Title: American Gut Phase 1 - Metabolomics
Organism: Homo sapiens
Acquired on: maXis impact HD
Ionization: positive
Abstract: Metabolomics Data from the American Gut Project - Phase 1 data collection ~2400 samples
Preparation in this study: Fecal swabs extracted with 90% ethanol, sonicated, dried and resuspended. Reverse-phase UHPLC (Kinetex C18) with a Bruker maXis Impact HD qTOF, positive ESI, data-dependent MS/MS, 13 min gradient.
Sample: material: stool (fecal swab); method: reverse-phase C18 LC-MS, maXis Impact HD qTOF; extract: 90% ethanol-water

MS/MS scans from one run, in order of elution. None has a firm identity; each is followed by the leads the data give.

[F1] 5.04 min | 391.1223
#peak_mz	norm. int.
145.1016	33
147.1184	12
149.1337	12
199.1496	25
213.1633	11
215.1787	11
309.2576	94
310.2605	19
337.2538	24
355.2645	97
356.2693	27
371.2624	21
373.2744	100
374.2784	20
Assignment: Low-mass fragments fit 145.1016 C11H13+. Formula: undetermined. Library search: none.

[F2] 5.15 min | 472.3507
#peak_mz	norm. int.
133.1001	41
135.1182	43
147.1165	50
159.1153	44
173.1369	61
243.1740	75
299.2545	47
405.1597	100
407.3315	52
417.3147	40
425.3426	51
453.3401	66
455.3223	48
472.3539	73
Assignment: Low-mass fragments fit 147.1165 C11H15+. Formula: undetermined. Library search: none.

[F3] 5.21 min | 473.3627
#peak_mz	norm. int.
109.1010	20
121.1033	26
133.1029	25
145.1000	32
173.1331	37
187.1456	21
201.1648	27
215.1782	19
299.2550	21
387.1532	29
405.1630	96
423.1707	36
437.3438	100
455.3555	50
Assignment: The ion is C30H49O4+. Some main peaks are unassigned, so the spectrum may be mixed.
